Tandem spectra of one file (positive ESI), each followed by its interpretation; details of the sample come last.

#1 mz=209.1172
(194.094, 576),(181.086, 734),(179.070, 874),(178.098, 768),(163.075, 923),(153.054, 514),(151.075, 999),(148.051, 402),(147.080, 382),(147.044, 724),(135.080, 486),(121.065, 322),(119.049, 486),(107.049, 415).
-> Ion C12H17O3+, likely [M+H]+ of C12H16O3; structure open. Retention time: 7.1 min.
Peak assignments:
- m/z 107.049 C7H7O+
- m/z 119.049 C8H7O+ loss of C4H10O2
- m/z 121.065 C8H9O+ loss of C4H8O2
- m/z 135.080 C9H11O+ loss of C3H6O2
- m/z 147.044 C9H7O2+ loss of C3H10O
- m/z 147.080 C10H11O+ loss of C2H6O2
- m/z 148.051 C9H8O2+•
- m/z 151.075 C9H11O2+ loss of C3H6O
- m/z 153.054 C8H9O3+ loss of C4H8
- m/z 163.075 C10H11O2+ loss of C2H6O
- m/z 178.098 C11H14O2+•
- m/z 179.070 C10H11O3+ loss of C2H6
- m/z 181.086 C10H13O3+ loss of C2H4
- m/z 194.094 C11H14O3+•
Structure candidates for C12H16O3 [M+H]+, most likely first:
- Isoelemicin, CC=Cc1cc(OC)c(OC)c(OC)c1 (37%)
- alpha-Asarone, CC=Cc1cc(OC)c(OC)cc1OC (17%)
- something else (46%)

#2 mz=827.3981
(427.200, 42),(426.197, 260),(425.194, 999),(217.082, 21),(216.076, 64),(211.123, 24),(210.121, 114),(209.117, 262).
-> Ion C46H60NaO12+, likely [2M+Na]+ of C23H30O6; structure open. This ion alone may not settle the call. Retention time: 7.2 min.
Peak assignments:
- m/z 209.117 C12H17O3+

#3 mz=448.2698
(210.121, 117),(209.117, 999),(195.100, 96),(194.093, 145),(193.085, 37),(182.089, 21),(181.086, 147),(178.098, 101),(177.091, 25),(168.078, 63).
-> Tentative composition C25H38NO6+. Retention time: 7.2 min.
Peak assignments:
- m/z 178.098 C11H14O2+•
- m/z 181.086 C10H13O3+
- m/z 194.093 C11H14O3+•
- m/z 209.117 C12H17O3+

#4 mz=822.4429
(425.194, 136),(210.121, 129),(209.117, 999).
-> Ion C46H64NO12+, likely [2M+NH4]+ of C23H30O6; structure open. Class: Benzene and substituted derivatives. This ion alone may not settle the call. Retention time: 7.2 min.
Peak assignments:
- m/z 209.117 C12H17O3+
- m/z 425.194 C25H29O6+

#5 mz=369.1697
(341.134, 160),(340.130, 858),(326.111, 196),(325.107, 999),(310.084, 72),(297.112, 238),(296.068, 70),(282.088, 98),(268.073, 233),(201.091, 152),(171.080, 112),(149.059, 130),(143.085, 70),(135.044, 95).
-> Tentative composition C22H25O5+. Retention time: 7.2 min.
Peak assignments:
- m/z 135.044 C8H7O2+
- m/z 143.085 C11H11+
- m/z 149.059 C9H9O2+
- m/z 171.080 C12H11O+
- m/z 201.091 C13H13O2+
- m/z 268.073 C16H12O4+•
- m/z 297.112 C18H17O4+ loss of C4H8O
- m/z 325.107 C19H17O5+ loss of C3H8
- m/z 340.130 C20H20O5+•

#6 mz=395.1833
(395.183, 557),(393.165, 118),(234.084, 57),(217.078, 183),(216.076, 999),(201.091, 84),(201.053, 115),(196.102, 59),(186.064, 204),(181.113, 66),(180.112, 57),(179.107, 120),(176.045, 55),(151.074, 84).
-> Tentative composition C22H28NaO5+. Retention time: 7.3 min.
Peak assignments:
- m/z 179.107 C11H15O2+
- m/z 186.064 C10H11NaO2+•
- m/z 201.091 C13H13O2+
- m/z 216.076 C11H13NaO3+•
- m/z 395.183 precursor
Structure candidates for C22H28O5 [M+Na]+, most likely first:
- C=CCc1cc(OC)c(OC(C)Cc2ccc(OC)c(OC)c2)c(OC)c1 (13%)
- C=CCc1cc(OC)c(OC(C)C(OC)c2cccc(OC)c2)c(OC)c1 (in silico) (3%)
- something else (84%)

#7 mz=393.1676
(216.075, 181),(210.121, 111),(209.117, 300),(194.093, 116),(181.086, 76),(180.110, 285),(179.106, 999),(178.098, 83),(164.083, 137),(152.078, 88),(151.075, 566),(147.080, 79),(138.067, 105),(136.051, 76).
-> Tentative composition C22H26NaO5+. Retention time: 7.3 min.
Peak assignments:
- m/z 138.067 C8H10O2+•
- m/z 147.080 C10H11O+
- m/z 151.075 C9H11O2+
- m/z 164.083 C10H12O2+•
- m/z 179.106 C11H15O2+
- m/z 181.086 C10H13O3+
- m/z 194.093 C11H14O3+•
- m/z 209.117 C12H17O3+
- m/z 216.075 C11H13NaO3+•

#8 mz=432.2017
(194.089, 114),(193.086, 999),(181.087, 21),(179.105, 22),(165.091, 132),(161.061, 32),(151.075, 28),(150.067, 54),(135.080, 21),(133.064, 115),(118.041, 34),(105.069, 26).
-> [M+NH4]+ of C23H26O7; a weak lead is C=CCc1cc(OC)c(OC(C)C(OC(C)=O)c2ccc3c(c2)OCO3)c(OC)c1 or something close to it. Retention time: 7.3 min.
Peak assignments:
- m/z 133.064 C9H9O+
- m/z 165.091 C10H13O2+
- m/z 193.086 C11H13O3+
Structure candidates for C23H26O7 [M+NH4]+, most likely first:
- C=CCc1cc(OC)c(OC(C)C(OC(C)=O)c2ccc3c(c2)OCO3)c(OC)c1 (32%)
- something else (68%)

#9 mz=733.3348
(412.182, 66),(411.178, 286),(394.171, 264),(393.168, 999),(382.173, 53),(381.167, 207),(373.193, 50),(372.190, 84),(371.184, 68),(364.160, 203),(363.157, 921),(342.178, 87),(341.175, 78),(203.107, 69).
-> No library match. Formula candidates: C41H53N2O6S2+, score 0.39. Retention time: 7.4 min.

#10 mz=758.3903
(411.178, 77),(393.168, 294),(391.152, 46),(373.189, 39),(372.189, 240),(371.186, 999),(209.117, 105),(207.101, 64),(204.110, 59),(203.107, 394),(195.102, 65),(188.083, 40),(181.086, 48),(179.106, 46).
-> Ion C44H56NO10+, likely [2M+NH4]+ of C22H26O5; structure open. This ion alone may not settle the call. Retention time: 7.4 min.
Peak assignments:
- m/z 179.106 C11H15O2+
- m/z 181.086 C10H13O3+
- m/z 195.102 C11H15O3+
- m/z 203.107 C13H15O2+
- m/z 207.101 C12H15O3+
- m/z 209.117 C12H17O3+
- m/z 371.186 C22H27O5+
- m/z 393.168 C24H25O5+
- m/z 411.178 C24H27O6+

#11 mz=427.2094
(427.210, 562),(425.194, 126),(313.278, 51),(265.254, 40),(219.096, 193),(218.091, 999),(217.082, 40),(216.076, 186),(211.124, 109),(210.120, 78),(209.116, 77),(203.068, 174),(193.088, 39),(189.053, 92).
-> Tentative composition C23H32NaO6+. Retention time: 7.5 min.
Peak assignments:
- m/z 203.068 C10H12NaO3+
- m/z 216.076 C11H13NaO3+•
- m/z 218.091 C11H15NaO3+•
- m/z 427.210 precursor

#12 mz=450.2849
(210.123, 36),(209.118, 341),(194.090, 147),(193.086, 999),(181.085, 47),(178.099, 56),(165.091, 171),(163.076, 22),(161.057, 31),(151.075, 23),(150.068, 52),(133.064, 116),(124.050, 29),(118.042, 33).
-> Tentative composition C25H40NO6+. Retention time: 7.5 min.
Peak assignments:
- m/z 133.064 C9H9O+
- m/z 165.091 C10H13O2+
- m/z 193.086 C11H13O3+

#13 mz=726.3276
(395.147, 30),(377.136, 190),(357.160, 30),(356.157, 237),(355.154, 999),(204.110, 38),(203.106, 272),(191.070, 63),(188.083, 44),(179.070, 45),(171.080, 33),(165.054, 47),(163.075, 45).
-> Tentatively CC=Cc1cc(OC)c2c(c1)C(C)C(c1cc(OC)c3c(c1)OCO3)O2 (C21H22O5, [2M+NH4]+). This ion alone may not settle the call. Retention time: 7.6 min.
Peak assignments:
- m/z 163.075 C10H11O2+
- m/z 165.054 C9H9O3+
- m/z 179.070 C10H11O3+
- m/z 191.070 C11H11O3+
- m/z 203.106 C13H15O2+
- m/z 355.154 C21H23O5+
- m/z 377.136 C23H21O5+

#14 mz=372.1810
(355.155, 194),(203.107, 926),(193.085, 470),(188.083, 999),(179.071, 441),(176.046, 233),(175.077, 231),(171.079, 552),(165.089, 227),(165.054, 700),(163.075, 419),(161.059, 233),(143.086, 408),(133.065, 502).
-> Likely CC=Cc1cc(OC)c2c(c1)C(C)C(c1cc(OC)c3c(c1)OCO3)O2 (C21H22O5, [M+NH4]+). Retention time: 7.6 min.
Peak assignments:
- m/z 133.065 C9H9O+
- m/z 143.086 C11H11+
- m/z 161.059 C10H9O2+
- m/z 163.075 C10H11O2+
- m/z 165.054 C9H9O3+
- m/z 176.046 C10H8O3+•
- m/z 179.071 C10H11O3+
- m/z 188.083 C12H12O2+•
- m/z 193.085 C11H13O3+
- m/z 203.107 C13H15O2+
Structure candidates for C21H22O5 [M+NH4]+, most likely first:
- CC=Cc1cc(OC)c2c(c1)C(C)C(c1cc(OC)c3c(c1)OCO3)O2 (71%)
- something else (29%)

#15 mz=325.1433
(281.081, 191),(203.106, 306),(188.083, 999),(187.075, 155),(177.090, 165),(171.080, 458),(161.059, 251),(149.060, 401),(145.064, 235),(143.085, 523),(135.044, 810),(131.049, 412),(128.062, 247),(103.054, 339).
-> Tentatively Licarin, CC=Cc1cc(OC)c2c(c1)C(C)C(c1ccc3c(c1)OCO3)O2 (C20H20O4, [M+H]+). Retention time: 7.6 min.
Peak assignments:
- m/z 103.054 C8H7+
- m/z 128.062 C10H8+•
- m/z 131.049 C9H7O+
- m/z 135.044 C8H7O2+
- m/z 143.085 C11H11+
- m/z 145.064 C10H9O+
- m/z 149.060 C9H9O2+
- m/z 161.059 C10H9O2+
- m/z 171.080 C12H11O+
- m/z 177.090 C11H13O2+
- m/z 187.075 C12H11O2+
- m/z 188.083 C12H12O2+•
- m/z 203.106 C13H15O2+
- m/z 281.081 C17H13O4+ loss of C3H8
Structure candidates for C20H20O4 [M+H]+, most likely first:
- Licarin, CC=Cc1cc(OC)c2c(c1)C(C)C(c1ccc3c(c1)OCO3)O2 (57%)
- CC=Cc1cc(OC)c2c(c1)C(C)C(c1ccc3cc1OCO3)O2 (3%)
- something else (40%)

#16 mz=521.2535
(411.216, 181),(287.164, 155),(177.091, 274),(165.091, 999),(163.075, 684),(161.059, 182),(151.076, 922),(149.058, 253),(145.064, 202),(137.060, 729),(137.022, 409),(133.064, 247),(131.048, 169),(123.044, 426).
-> Ion C31H37O7+, likely [M+H]+ of C31H36O7; structure open. Retention time: 7.7 min.
Peak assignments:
- m/z 123.044 C7H7O2+
- m/z 131.048 C9H7O+
- m/z 133.064 C9H9O+
- m/z 137.022 C7H5O3+
- m/z 137.060 C8H9O2+
- m/z 145.064 C10H9O+
- m/z 151.076 C9H11O2+
- m/z 163.075 C10H11O2+
- m/z 165.091 C10H13O2+
- m/z 177.091 C11H13O2+
- m/z 287.164 C18H23O3+
- m/z 411.216 C25H31O5+

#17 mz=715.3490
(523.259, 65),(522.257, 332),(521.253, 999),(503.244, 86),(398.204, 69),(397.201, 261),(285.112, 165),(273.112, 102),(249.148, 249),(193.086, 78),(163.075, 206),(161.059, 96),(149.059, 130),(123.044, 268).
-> Tentative composition C42H51O10+. Retention time: 7.9 min.
Peak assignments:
- m/z 123.044 C7H7O2+
- m/z 149.059 C9H9O2+
- m/z 161.059 C10H9O2+
- m/z 163.075 C10H11O2+
- m/z 193.086 C11H13O3+
- m/z 249.148 C15H21O3+
- m/z 273.112 C16H17O4+
- m/z 285.112 C17H17O4+
- m/z 397.201 C24H29O5+
- m/z 503.244 C31H35O6+
- m/z 521.253 C31H37O7+

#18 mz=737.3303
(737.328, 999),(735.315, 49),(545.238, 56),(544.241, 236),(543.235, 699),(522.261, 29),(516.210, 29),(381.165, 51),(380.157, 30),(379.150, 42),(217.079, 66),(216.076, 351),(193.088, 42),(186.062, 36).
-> Ion C42H50NaO10+, likely [M+Na]+ of C42H50O10; structure open. Retention time: 8.0 min.
Peak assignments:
- m/z 216.076 C11H13NaO3+•
- m/z 379.150 C21H24NaO5+
- m/z 381.165 C21H26NaO5+
- m/z 543.235 C31H36NaO7+
- m/z 544.241 C31H37NaO7+•
- m/z 737.328 precursor

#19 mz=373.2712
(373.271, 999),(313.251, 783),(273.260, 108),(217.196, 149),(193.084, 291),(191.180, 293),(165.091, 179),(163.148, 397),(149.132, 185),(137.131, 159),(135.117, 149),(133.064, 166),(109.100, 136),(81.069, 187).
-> Tentative composition C22H38NaO3+. Retention time: 8.2 min.
Peak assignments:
- m/z 81.069 C6H9+
- m/z 109.100 C8H13+
- m/z 133.064 C9H9O+
- m/z 135.117 C10H15+
- m/z 149.132 C11H17+
- m/z 163.148 C12H19+
- m/z 165.091 C10H13O2+
- m/z 191.180 C14H23+
- m/z 193.084 C9H14NaO3+
- m/z 217.196 C16H25+
- m/z 313.251 C22H33O+ loss of H5NaO2
- m/z 373.271 precursor

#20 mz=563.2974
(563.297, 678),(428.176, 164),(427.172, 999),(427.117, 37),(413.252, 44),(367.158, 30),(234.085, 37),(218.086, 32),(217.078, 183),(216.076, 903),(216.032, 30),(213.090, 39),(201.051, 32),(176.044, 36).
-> Tentative composition C32H44NaO7+. Retention time: 8.7 min.
Peak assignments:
- m/z 216.076 C11H13NaO3+•
- m/z 413.252 C22H37O7+
- m/z 427.172 C22H28NaO7+
- m/z 563.297 precursor

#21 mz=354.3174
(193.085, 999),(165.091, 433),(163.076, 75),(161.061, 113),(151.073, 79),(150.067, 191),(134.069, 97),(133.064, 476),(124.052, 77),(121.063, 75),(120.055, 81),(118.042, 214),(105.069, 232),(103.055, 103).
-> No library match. Formula: undetermined. Small ions: 120.055 C6H6N3+, 103.055 C8H7+. Retention time: 8.9 min.

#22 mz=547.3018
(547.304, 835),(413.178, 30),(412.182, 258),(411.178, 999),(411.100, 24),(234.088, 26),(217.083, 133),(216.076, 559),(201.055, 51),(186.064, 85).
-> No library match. Formula candidates: C25H49NaO9P+, score 0.40. Retention time: 9.2 min.

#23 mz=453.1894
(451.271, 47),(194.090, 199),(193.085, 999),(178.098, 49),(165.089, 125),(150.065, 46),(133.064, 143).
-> Tentatively C=CCc1cc(OC)c(OC(C)C(OC(C)=O)c2ccc(OC)c(OC)c2)c(OC)c1 (C24H30O7, [M+Na]+). Class: Benzene and substituted derivatives. Retention time: 12.1 min.
Peak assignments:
- m/z 133.064 C9H9O+
- m/z 165.089 C8H14NaO2+
- m/z 193.085 C11H13O3+
Structure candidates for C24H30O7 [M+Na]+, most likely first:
- C=CCc1cc(OC)c(OC(C)C(OC(C)=O)c2ccc(OC)c(OC)c2)c(OC)c1 (53%)
- C=CCc1ccc(OC)c(OC(C)C(OC(C)=O)c2ccc(OC)c(OC)c2)c1OC (10%)
- something else (37%)

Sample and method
Source given for the study: food metagenome
MS platform: maXis
Food category: food_source_plant
Extract: ethanol-water (19:1)
Setting: solid material, frozen
Method: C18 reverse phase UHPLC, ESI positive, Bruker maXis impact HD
Material: Nutmeg_dried
Title: GFOP - Food - Beverage - Data set 1
